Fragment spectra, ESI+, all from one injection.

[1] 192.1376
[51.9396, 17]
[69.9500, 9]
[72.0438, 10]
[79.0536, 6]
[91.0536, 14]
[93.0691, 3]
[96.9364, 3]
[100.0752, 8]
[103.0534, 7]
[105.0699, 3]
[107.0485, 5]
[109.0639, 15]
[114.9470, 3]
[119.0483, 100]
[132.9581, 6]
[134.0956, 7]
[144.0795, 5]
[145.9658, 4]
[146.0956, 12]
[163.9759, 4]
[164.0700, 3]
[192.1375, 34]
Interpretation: Likely DEET, CCN(CC)C(=O)c1cccc(C)c1 (C12H17NO, [M+H]+). Estimated probability 0.89. Elutes at 752 s.
Chance of each structure for C12H17NO [M+H]+: 0.89 DEET, CCN(CC)C(=O)c1cccc(C)c1; 0.11 none of these

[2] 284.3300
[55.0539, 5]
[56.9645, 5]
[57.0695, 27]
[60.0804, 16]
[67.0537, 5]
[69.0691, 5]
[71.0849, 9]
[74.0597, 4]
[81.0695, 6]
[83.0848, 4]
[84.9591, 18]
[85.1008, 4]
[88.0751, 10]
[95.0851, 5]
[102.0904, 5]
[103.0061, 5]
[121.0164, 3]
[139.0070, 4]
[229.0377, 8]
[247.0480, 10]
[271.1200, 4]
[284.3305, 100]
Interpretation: The ion is C19H42N+. Elutes at 749 s.

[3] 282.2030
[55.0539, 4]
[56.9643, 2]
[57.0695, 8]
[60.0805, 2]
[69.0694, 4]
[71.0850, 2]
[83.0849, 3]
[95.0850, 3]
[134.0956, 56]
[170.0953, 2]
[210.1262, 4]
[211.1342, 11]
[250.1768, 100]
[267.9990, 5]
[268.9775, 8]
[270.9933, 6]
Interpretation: Losses from the precursor: CH4O to 250.1768. Fragments with one fitting formula: 57.0695 C4H9+. Elutes at 751 s.

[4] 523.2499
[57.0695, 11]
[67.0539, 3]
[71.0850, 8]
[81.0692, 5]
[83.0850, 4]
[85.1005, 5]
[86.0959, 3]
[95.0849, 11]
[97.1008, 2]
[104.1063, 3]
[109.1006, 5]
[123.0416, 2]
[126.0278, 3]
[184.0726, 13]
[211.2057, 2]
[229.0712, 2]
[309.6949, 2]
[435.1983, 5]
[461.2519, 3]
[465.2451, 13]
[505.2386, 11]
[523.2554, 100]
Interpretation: Losses from the precursor: H2O to 505.2386. Fragments with one fitting formula: 95.0849 C7H11+, 71.0850 C5H11+, 57.0695 C4H9+. Elutes at 752 s.

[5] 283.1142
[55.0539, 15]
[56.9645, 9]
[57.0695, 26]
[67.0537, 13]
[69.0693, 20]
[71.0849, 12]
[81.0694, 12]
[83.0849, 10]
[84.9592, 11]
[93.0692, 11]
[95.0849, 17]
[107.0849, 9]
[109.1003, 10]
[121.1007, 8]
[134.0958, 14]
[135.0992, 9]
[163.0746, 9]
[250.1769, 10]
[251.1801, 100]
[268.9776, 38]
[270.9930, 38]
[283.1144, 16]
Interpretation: Best ion formula, uncertain: C12H20NaO6+. The call may need more than this one scan. Elutes at 750 s.

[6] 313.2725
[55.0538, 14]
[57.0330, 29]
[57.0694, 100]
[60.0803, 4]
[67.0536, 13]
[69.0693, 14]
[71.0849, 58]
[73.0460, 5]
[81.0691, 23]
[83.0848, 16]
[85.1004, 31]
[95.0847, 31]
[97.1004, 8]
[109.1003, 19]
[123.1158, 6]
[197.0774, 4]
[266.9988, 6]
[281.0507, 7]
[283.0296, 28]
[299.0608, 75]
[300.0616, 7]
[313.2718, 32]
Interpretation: Tentatively the lipid MG 16:0 (C19H38O4, [M+H-H2O]+). Estimated probability 0.62. Elutes at 749 s.

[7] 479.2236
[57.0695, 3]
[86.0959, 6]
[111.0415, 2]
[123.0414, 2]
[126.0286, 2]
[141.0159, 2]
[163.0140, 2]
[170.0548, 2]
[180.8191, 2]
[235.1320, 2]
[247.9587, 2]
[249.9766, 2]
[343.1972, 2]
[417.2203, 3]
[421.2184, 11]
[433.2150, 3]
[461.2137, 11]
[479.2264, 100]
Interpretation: Fragments with one fitting formula: 170.0548 C6H8N3O3+, 86.0959 C5H12N+, 57.0695 C4H9+. Often a marker: 86.0959 (leucine or isoleucine immonium); isomers are possible. Elutes at 753 s.

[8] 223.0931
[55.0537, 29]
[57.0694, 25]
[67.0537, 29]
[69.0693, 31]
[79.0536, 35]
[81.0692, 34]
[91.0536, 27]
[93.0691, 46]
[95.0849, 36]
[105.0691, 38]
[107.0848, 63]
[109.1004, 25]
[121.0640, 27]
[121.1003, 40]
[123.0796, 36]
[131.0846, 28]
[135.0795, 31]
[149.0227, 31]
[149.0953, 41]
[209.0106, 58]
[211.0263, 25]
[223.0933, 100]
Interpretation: Best ion formula, uncertain: C10H16NaO4+. The call may need more than this one scan. Estimated probability 0.68. Elutes at 749 s.

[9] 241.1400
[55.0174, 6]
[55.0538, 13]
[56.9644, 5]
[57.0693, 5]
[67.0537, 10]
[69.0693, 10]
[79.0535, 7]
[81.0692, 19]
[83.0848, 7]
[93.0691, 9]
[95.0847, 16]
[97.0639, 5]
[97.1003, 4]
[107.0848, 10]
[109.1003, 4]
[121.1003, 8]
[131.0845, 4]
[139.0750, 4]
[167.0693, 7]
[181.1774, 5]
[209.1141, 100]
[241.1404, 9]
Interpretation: Likely formula C11H22O4 ([M+Na]+, ion C11H22NaO4+). Estimated probability 0.72. Elutes at 749 s.

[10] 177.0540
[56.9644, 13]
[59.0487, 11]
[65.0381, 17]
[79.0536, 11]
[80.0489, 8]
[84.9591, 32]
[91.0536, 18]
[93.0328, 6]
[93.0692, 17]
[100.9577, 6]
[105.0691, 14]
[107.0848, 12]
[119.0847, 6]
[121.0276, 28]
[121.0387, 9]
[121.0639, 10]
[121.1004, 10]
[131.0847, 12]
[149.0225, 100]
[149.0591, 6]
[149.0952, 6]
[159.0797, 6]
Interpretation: Likely formula C10H8O3 ([M+H]+, ion C10H9O3+). Estimated probability 0.74. Elutes at 753 s.

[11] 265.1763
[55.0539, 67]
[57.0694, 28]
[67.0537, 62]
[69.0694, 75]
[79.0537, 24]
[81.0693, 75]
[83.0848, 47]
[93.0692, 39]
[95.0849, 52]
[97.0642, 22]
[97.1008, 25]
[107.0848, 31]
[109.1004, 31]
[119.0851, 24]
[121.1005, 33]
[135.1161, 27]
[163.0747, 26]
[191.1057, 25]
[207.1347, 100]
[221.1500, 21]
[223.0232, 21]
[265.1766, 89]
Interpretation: Likely formula C14H26O3 ([M+Na]+, ion C14H26NaO3+). This ion alone may not settle the call. Estimated probability 0.82. Elutes at 749 s.

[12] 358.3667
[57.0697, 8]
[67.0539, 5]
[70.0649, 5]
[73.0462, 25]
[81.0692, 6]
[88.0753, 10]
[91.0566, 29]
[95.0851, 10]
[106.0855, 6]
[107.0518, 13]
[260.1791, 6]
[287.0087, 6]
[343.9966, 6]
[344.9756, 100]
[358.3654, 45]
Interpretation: Best ion formula, uncertain: C22H48NO2+. The call may need more than this one scan. Much of the strong signal is not assigned to this ion. Elutes at 750 s.

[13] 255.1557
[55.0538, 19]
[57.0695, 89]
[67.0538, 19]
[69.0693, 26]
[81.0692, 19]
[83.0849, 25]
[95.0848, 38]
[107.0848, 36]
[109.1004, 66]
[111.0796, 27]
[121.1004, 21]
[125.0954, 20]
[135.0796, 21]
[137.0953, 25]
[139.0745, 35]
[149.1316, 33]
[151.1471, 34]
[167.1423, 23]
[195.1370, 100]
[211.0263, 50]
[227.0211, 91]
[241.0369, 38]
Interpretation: Fragments with one fitting formula: 83.0849 C6H11+, 69.0693 C5H9+, 57.0695 C4H9+. Elutes at 752 s.

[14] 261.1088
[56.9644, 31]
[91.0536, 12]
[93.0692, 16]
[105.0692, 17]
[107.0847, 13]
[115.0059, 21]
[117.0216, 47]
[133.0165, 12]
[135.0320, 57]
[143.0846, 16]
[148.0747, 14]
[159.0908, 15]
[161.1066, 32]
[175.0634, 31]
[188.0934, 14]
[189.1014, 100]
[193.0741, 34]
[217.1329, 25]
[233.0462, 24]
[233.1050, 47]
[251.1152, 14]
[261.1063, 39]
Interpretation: Best ion formula, uncertain: C13H18NaO4+. A better scan would help confirm this. Much of the strong signal is not assigned to this ion. Elutes at 751 s.

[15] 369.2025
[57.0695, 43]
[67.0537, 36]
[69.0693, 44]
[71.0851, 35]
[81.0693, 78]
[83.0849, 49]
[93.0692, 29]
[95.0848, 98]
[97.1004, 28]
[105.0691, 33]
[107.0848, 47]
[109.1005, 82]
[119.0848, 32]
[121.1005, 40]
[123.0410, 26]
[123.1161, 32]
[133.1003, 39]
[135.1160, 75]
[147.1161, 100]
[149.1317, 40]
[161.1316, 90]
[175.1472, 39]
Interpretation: Best ion formula, uncertain: C21H30NaO4+. A better scan would help confirm this. Estimated probability 0.85. Elutes at 752 s.
Chance of each structure for C21H30O4 [M+Na]+: 0.15 Algestone, CC(=O)C1(O)C(O)CC2C3CCC4=CC(=O)CCC4(C)C3CCC21C; 0.85 none of these

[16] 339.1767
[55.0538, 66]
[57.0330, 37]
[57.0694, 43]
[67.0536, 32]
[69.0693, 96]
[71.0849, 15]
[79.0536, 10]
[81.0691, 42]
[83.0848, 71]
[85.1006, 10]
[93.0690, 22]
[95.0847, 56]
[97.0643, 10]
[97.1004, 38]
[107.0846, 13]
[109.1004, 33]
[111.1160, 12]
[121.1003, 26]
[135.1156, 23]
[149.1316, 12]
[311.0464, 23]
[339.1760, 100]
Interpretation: Tentative formulas, best first: C16H28NaO6+ 0.20; C22H27OS+ 0.14. Fragments with one fitting formula: 83.0848 C6H11+, 69.0693 C5H9+, 55.0538 C4H7+. Elutes at 754 s.

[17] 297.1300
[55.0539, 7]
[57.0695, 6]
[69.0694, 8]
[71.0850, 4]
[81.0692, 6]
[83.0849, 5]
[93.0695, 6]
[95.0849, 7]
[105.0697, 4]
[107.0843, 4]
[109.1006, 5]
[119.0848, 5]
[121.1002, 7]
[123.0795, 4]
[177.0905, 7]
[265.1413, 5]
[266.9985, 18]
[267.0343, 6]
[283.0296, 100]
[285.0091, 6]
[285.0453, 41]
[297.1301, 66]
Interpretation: Best ion formula, uncertain: C13H22NaO6+. The call may need more than this one scan. Elutes at 752 s.

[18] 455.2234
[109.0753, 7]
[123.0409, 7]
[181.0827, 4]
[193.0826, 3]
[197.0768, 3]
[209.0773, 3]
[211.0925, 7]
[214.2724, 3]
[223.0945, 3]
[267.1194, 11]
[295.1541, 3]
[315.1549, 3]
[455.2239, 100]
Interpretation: Best ion formula, uncertain: C21H36NaO9+. Estimated probability 0.61. Elutes at 749 s.

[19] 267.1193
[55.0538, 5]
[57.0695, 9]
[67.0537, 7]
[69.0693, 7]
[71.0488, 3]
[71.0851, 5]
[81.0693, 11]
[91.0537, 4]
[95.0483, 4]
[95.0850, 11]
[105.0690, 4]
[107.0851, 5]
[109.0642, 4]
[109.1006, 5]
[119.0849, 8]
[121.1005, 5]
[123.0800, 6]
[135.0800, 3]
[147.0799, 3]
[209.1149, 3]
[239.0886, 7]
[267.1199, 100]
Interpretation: Fragments with one fitting formula: 95.0850 C7H11+, 81.0693 C6H9+, 57.0695 C4H9+. Elutes at 749 s.

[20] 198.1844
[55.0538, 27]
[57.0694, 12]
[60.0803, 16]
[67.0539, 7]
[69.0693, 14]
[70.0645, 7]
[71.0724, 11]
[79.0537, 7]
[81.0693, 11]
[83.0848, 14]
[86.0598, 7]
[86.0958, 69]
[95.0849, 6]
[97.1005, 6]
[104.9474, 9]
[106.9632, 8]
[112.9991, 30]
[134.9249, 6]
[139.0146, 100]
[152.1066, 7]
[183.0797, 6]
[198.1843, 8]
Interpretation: The ion is C12H24NO+. A better scan would help confirm this. Estimated probability 0.97. Elutes at 751 s.

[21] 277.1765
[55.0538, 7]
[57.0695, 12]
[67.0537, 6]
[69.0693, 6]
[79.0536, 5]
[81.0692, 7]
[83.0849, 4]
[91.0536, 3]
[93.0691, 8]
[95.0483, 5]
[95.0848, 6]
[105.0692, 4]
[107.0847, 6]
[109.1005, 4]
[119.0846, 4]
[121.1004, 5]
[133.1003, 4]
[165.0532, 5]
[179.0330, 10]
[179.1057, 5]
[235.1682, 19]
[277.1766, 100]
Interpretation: Fragments with one fitting formula: 93.0691 C7H9+, 81.0692 C6H9+, 57.0695 C4H9+. Elutes at 753 s.

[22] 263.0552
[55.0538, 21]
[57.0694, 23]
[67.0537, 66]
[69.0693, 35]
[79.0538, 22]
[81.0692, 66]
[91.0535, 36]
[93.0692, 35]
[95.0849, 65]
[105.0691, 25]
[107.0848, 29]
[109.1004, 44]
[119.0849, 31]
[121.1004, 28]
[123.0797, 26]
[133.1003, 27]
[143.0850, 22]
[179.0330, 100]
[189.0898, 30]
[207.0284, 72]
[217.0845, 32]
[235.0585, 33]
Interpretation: Losses from the precursor: CO to 235.0585. Fragments with one fitting formula: 93.0692 C7H9+, 91.0535 C7H7+, 67.0537 C5H7+. Often a marker: 91.0535 (benzyl or tropylium); isomers are possible. Elutes at 753 s.

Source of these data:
MS platform: Orbitrap Fusion Lumos
Method: C18 HSS T3, positive mode
Run type: blank
Study: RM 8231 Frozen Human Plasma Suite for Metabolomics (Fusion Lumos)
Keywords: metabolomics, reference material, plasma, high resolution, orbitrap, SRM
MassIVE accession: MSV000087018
